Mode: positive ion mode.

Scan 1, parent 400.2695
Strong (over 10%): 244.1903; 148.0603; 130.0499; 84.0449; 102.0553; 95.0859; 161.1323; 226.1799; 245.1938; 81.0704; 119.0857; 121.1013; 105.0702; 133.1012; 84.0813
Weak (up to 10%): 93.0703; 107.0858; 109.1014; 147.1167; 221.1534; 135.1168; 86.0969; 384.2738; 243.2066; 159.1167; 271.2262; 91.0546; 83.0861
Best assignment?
Ion C21H38NO6+, likely [M+H]+ of C21H37NO6; structure open. (p = 0.90). Eluted at 4.8 min.
Peak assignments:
  m/z 271.2262 C16H31O3+
  m/z 244.1903 C13H26NO3+
  m/z 226.1799 C13H24NO2+
  m/z 221.1534 C14H21O2+
  m/z 161.1323 C12H17+
  m/z 159.1167 C12H15+
  m/z 148.0603 C5H10NO4+
  m/z 147.1167 C11H15+
  m/z 135.1168 C10H15+
  m/z 130.0499 C5H8NO3+
  m/z 121.1013 C9H13+
  m/z 119.0857 C9H11+
  m/z 109.1014 C8H13+
  m/z 107.0858 C8H11+
  m/z 105.0702 C8H9+
  m/z 102.0553 C4H8NO2+
  m/z 95.0859 C7H11+
  m/z 93.0703 C7H9+
  m/z 91.0546 C7H7+
  m/z 86.0969 C5H12N+
  m/z 84.0813 C5H10N+
  m/z 84.0449 C4H6NO+
  m/z 83.0861 C6H11+
  m/z 81.0704 C6H9+

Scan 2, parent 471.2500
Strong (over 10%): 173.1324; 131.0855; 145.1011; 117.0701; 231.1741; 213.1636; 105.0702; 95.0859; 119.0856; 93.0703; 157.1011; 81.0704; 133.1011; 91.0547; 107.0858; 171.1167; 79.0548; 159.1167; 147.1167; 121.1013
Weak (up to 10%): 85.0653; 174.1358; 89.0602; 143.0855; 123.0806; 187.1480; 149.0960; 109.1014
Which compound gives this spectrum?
Small ions: 173.1324 C13H17+, 171.1167 C13H15+, 159.1167 C12H15+, 157.1011 C12H13+, 147.1167 C11H15+, 145.1011 C11H13+, 143.0855 C11H11+, 131.0855 C10H11+, 121.1013 C9H13+, 119.0856 C9H11+, 117.0701 C9H9+, 109.1014 C8H13+, 107.0858 C8H11+, 105.0702 C8H9+, 95.0859 C7H11+, 93.0703 C7H9+, 91.0547 C7H7+, 89.0602 C4H9O2+, 85.0653 C5H9O+, 81.0704 C6H9+, 79.0548 C6H7+. Possible markers: 91.0547 (benzyl or tropylium). Candidate ion formulas, none certain: C24H40O7P+ (100% of fragment height). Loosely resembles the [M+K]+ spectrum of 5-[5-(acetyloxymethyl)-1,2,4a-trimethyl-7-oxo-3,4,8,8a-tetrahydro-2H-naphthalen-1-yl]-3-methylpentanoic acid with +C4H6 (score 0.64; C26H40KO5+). Eluted at 4.8 min.

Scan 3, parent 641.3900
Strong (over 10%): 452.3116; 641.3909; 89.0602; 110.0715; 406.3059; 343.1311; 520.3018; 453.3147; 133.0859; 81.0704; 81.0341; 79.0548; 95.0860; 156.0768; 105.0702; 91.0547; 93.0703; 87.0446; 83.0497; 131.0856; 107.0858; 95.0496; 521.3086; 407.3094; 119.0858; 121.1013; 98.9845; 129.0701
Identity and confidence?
Small ions: 156.0768 C6H10N3O2+, 131.0856 C10H11+, 129.0701 C10H9+, 121.1013 C9H13+, 119.0858 C9H11+, 107.0858 C8H11+, 105.0702 C8H9+, 95.0860 C7H11+, 95.0496 C6H7O+, 93.0703 C7H9+, 91.0547 C7H7+, 89.0602 C4H9O2+, 87.0446 C4H7O2+, 83.0497 C5H7O+, 81.0704 C6H9+, 81.0341 C5H5O+, 79.0548 C6H7+. Possible markers: 91.0547 (benzyl or tropylium), 89.0602 (polyethylene glycol unit). Eluted at 4.8 min.

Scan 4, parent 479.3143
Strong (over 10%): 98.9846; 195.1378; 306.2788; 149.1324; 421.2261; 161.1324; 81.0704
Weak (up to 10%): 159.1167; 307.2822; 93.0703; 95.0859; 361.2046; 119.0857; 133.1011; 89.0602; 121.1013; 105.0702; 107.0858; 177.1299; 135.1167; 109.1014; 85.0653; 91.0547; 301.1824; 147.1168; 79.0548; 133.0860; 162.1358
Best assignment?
Small ions: 161.1324 C12H17+, 159.1167 C12H15+, 149.1324 C11H17+, 135.1167 C10H15+, 121.1013 C9H13+, 119.0857 C9H11+, 107.0858 C8H11+, 105.0702 C8H9+, 95.0859 C7H11+, 93.0703 C7H9+, 89.0602 C4H9O2+, 81.0704 C6H9+. Eluted at 4.8 min.

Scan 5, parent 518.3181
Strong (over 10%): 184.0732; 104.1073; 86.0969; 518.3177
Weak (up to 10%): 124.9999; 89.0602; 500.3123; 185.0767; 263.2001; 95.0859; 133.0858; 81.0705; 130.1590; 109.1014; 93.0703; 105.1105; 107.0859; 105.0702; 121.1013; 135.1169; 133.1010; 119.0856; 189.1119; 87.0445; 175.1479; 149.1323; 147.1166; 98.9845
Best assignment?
Small ions: 104.1073 C5H14NO+, 95.0859 C7H11+, 89.0602 C4H9O2+, 86.0969 C5H12N+. Possible markers: 104.1073 (choline). Eluted at 4.9 min.

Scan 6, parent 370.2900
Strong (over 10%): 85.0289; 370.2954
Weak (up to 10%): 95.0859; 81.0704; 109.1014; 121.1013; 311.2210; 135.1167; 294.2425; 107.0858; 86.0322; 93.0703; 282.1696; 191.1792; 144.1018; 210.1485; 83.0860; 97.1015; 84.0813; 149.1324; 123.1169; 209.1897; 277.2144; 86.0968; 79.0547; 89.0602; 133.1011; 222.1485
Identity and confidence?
Small ions: 135.1167 C10H15+, 121.1013 C9H13+, 109.1014 C8H13+, 95.0859 C7H11+, 85.0289 C4H5O2+, 81.0704 C6H9+. Eluted at 5.0 min.

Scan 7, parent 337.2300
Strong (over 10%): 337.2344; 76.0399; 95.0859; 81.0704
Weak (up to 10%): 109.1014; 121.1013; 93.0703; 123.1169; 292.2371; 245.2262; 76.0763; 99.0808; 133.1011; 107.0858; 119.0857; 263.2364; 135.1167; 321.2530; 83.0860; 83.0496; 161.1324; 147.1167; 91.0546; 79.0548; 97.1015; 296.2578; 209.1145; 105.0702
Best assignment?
Small ions: 161.1324 C12H17+, 147.1167 C11H15+, 135.1167 C10H15+, 123.1169 C9H15+, 121.1013 C9H13+, 119.0857 C9H11+, 109.1014 C8H13+, 107.0858 C8H11+, 105.0702 C8H9+, 99.0808 C6H11O+, 97.1015 C7H13+, 95.0859 C7H11+, 93.0703 C7H9+, 91.0546 C7H7+, 83.0860 C6H11+, 83.0496 C5H7O+, 81.0704 C6H9+, 79.0548 C6H7+, 76.0763 C3H10NO+, 76.0399 C2H6NO2+. Possible markers: 91.0546 (benzyl or tropylium). Eluted at 5.0 min.

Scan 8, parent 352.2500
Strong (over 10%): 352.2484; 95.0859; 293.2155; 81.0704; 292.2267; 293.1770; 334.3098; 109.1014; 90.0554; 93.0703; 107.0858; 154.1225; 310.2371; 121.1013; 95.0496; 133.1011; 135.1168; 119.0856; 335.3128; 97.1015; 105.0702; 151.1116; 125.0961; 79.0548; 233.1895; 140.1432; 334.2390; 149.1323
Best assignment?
A weak lead: FA 18:3;O amide of glycine, C20H33NO4, [M+H]+. (p = 0.67). Eluted at 5.1 min.
Peak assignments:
  m/z 352.2484 C20H34NO4+ precursor
  m/z 334.2390 C20H32NO3+ loss of H2O
  m/z 310.2371 C18H32NO3+ loss of C2H2O
  m/z 293.1770 C17H25O4+ loss of C3H9N
  m/z 292.2267 C18H30NO2+ loss of C2H4O2
  m/z 233.1895 C16H25O+
  m/z 154.1225 C9H16NO+
  m/z 151.1116 C10H15O+
  m/z 149.1323 C11H17+
  m/z 140.1432 C9H18N+
  m/z 135.1168 C10H15+
  m/z 125.0961 C8H13O+
  m/z 121.1013 C9H13+
  m/z 119.0856 C9H11+
  m/z 109.1014 C8H13+
  m/z 107.0858 C8H11+
  m/z 105.0702 C8H9+
  m/z 97.1015 C7H13+
  m/z 95.0859 C7H11+
  m/z 95.0496 C6H7O+
  m/z 93.0703 C7H9+
  m/z 90.0554 C3H8NO2+
  m/z 81.0704 C6H9+
  m/z 79.0548 C6H7+

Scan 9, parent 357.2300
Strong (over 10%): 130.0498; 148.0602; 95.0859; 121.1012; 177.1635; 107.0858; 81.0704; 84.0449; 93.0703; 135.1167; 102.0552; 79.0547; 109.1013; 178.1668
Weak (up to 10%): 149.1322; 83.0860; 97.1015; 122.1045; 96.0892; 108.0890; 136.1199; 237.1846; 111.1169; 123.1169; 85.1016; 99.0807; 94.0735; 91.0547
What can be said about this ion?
Small ions: 149.1322 C11H17+, 135.1167 C10H15+, 130.0498 C5H8NO3+, 121.1012 C9H13+, 109.1013 C8H13+, 107.0858 C8H11+, 102.0552 C4H8NO2+, 97.1015 C7H13+, 95.0859 C7H11+, 93.0703 C7H9+, 84.0449 C4H6NO+, 83.0860 C6H11+, 81.0704 C6H9+, 79.0547 C6H7+. Possible markers: 84.0449 (glutamate or glutamine fragment). Eluted at 5.1 min.

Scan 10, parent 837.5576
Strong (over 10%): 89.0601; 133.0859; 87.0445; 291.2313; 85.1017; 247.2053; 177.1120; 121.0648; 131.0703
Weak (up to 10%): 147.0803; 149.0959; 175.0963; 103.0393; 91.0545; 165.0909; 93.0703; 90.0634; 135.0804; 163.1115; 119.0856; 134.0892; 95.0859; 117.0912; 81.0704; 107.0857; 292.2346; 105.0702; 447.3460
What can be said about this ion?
Tentatively CCCCCCCCCc1ccc(OCCOCCOCCOCCOCCOCCOCCOCCOCCOCCOCCOCCOCCOCCO)cc1 or a related isomer (C43H80O15, [M+H]+). (p = 0.51). Eluted at 5.3 min.
Ranked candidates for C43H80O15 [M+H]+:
  42% CCCCCCCCCc1ccc(OCCOCCOCCOCCOCCOCCOCCOCCOCCOCCOCCOCCOCCOCCO)cc1
  3% CCC(C)CCC(CC)c1ccc(OCCOCCOCCOCCOCCOCCOCCOCCOCCOCCOCCOCCOCCOCCO)cc1
  55% something else
Peak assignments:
  m/z 291.2313 C19H31O2+
  m/z 247.2053 C17H27O+
  m/z 177.1120 C8H17O4+
  m/z 175.0963 C8H15O4+
  m/z 165.0909 C10H13O2+
  m/z 163.1115 C11H15O+
  m/z 149.0959 C10H13O+
  m/z 147.0803 C10H11O+
  m/z 135.0804 C9H11O+
  m/z 131.0703 C6H11O3+
  m/z 121.0648 C8H9O+
  m/z 119.0856 C9H11+
  m/z 103.0393 C4H7O3+
  m/z 93.0703 C7H9+
  m/z 91.0545 C7H7+
  m/z 89.0601 C4H9O2+
  m/z 87.0445 C4H7O2+
  m/z 85.1017 C6H13+

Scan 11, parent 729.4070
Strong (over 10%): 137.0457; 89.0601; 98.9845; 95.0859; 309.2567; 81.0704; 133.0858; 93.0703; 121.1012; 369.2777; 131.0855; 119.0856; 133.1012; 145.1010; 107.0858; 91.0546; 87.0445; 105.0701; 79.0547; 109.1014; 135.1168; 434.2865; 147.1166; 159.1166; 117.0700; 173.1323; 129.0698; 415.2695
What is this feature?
Small ions: 173.1323 C13H17+, 159.1166 C12H15+, 147.1166 C11H15+, 145.1010 C11H13+, 135.1168 C10H15+, 131.0855 C10H11+, 129.0698 C10H9+, 121.1012 C9H13+, 119.0856 C9H11+, 117.0700 C9H9+, 109.1014 C8H13+, 107.0858 C8H11+, 105.0701 C8H9+, 95.0859 C7H11+, 93.0703 C7H9+, 91.0546 C7H7+, 89.0601 C4H9O2+, 87.0445 C4H7O2+, 81.0704 C6H9+, 79.0547 C6H7+. Possible markers: 91.0546 (benzyl or tropylium), 89.0601 (polyethylene glycol unit). Eluted at 5.4 min.

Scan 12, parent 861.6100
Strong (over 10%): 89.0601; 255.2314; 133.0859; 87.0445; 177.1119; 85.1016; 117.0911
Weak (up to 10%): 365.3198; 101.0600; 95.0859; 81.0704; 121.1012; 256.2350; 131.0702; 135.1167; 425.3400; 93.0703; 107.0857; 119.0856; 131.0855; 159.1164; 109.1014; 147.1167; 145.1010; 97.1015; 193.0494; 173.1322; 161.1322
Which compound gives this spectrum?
Small ions: 135.1167 C10H15+, 131.0855 C10H11+, 121.1012 C9H13+, 119.0856 C9H11+, 107.0857 C8H11+, 101.0600 C5H9O2+, 95.0859 C7H11+, 93.0703 C7H9+, 89.0601 C4H9O2+, 87.0445 C4H7O2+, 85.1016 C6H13+, 81.0704 C6H9+. Possible markers: 89.0601 (polyethylene glycol unit). Eluted at 5.5 min.

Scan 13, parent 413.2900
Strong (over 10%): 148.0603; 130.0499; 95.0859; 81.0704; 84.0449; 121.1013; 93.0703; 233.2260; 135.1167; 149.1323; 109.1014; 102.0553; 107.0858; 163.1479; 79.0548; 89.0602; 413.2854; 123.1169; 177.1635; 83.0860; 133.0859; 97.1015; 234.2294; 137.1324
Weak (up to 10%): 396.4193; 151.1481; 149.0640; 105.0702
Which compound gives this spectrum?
Neutral losses: C6H12O6 to 233.2260. Small ions: 163.1479 C12H19+, 151.1481 C11H19+, 149.1323 C11H17+, 137.1324 C10H17+, 135.1167 C10H15+, 130.0499 C5H8NO3+, 123.1169 C9H15+, 121.1013 C9H13+, 109.1014 C8H13+, 107.0858 C8H11+, 105.0702 C8H9+, 102.0553 C4H8NO2+, 97.1015 C7H13+, 95.0859 C7H11+, 93.0703 C7H9+, 89.0602 C4H9O2+, 84.0449 C4H6NO+, 83.0860 C6H11+, 81.0704 C6H9+, 79.0548 C6H7+. Possible markers: 89.0602 (polyethylene glycol unit), 84.0449 (glutamate or glutamine fragment). Eluted at 5.6 min.

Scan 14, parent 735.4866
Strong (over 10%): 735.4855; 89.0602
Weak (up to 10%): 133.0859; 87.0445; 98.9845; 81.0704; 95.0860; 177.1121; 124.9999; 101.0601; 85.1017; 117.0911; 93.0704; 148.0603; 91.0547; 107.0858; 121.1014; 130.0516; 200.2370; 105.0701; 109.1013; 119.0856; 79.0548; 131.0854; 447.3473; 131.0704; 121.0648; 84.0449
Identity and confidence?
Tentatively CCCCCCCCCCCCCC(=O)OCCOCCOCCOCCOCCOCCOCCOCCOCCOCCOCCO or a related isomer (C36H72O13, [M+Na]+). This ion alone may not settle the call. (p = 0.68). Eluted at 5.6 min.
Peak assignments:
  m/z 735.4855 C36H72NaO13+ precursor
  m/z 177.1121 C8H17O4+
  m/z 131.0854 C10H11+
  m/z 131.0704 C6H11O3+
  m/z 121.1014 C9H13+
  m/z 121.0648 C8H9O+
  m/z 119.0856 C9H11+
  m/z 117.0911 C6H13O2+
  m/z 109.1013 C8H13+
  m/z 107.0858 C8H11+
  m/z 105.0701 C8H9+
  m/z 101.0601 C5H9O2+
  m/z 95.0860 C7H11+
  m/z 93.0704 C7H9+
  m/z 91.0547 C7H7+
  m/z 89.0602 C4H9O2+
  m/z 87.0445 C4H7O2+
  m/z 85.1017 C6H13+
  m/z 81.0704 C6H9+
  m/z 79.0548 C6H7+

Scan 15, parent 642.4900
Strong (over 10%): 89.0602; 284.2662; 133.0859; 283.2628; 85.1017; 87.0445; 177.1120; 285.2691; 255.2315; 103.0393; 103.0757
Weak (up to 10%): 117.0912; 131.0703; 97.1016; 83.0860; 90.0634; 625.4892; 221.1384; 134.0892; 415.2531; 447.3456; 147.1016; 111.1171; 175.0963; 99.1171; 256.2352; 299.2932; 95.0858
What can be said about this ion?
Small ions: 103.0757 C5H11O2+, 103.0393 C4H7O3+, 97.1016 C7H13+, 89.0602 C4H9O2+, 87.0445 C4H7O2+, 85.1017 C6H13+. Possible markers: 89.0602 (polyethylene glycol unit). Eluted at 5.7 min.

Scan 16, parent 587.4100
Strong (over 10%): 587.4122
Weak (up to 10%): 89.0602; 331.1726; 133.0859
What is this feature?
Best ion formula, uncertain: C30H60NaO9+. This ion alone may not settle the call. (p = 0.71). Eluted at 5.8 min.
Peak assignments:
  m/z 587.4122 C30H60NaO9+ precursor
  m/z 331.1726 C14H28NaO7+
  m/z 89.0602 C4H9O2+

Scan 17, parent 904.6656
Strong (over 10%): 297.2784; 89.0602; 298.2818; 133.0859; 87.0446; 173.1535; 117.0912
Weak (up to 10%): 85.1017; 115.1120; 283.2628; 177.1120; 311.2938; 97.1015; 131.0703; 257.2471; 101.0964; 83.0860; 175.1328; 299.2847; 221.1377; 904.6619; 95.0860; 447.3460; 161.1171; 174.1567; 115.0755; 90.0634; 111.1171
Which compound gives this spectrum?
Small ions: 89.0602 C4H9O2+, 87.0446 C4H7O2+, 85.1017 C6H13+. Possible markers: 89.0602 (polyethylene glycol unit). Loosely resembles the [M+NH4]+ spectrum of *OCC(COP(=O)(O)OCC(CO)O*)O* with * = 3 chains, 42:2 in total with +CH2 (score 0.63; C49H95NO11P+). Eluted at 5.8 min.

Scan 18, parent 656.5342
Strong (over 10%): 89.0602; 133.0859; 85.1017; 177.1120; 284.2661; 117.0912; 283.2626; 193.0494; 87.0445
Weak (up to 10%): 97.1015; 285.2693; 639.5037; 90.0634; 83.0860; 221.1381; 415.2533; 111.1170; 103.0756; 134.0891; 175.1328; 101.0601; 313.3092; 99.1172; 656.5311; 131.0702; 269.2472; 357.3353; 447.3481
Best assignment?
Tentatively CCCCCCCCCCCCCCCCOCCOCCOCCOCCOCCOCCOCCOCCOCCO or a related isomer (C34H70O10, [M+NH4]+). (p = 0.64). Eluted at 5.9 min.
Ranked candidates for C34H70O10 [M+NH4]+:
  64% CCCCCCCCCCCCCCCCOCCOCCOCCOCCOCCOCCOCCOCCOCCO
  36% something else
Peak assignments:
  m/z 656.5311 C34H74NO10+ precursor
  m/z 639.5037 C34H71O10+ loss of NH3
  m/z 415.2533 C18H39O10+
  m/z 283.2626 C18H35O2+
  m/z 193.0494 C10H9O4+
  m/z 117.0912 C6H13O2+
  m/z 111.1170 C8H15+
  m/z 103.0756 C5H11O2+
  m/z 97.1015 C7H13+
  m/z 87.0445 C4H7O2+
  m/z 85.1017 C6H13+
  m/z 83.0860 C6H11+

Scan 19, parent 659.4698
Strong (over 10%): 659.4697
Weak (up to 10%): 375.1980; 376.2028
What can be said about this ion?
Tentatively CCCCCCCCCCCCCCCCCC(=O)OCCOCCOCCOCCOCCOCCOCCOCCO or a related isomer (C34H68O10, [M+Na]+). (p = 0.51). Eluted at 6.0 min.
Ranked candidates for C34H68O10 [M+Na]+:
  41% CCCCCCCCCCCCCCCCCC(=O)OCCOCCOCCOCCOCCOCCOCCOCCO
  5% CC(C)CCCCCCCCCCCCCCC(=O)OCCOCCOCCOCCOCCOCCOCCOCCO
  4% CCCCCCCCCCCCCCCC(=O)OCCOCCOCCOCCOCCOCCOCCOCCOCC
  50% something else
Peak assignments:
  m/z 659.4697 C34H68NaO10+ precursor
  m/z 375.1980 C16H32NaO8+

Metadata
Source: Homo sapiens
MS platform: Q Exactive
Preparation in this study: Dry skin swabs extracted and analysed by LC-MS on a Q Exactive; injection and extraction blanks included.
Time: 14 days since placement
Material: skin swab, left hip (dry swab)
Clinical group: post rupture
Data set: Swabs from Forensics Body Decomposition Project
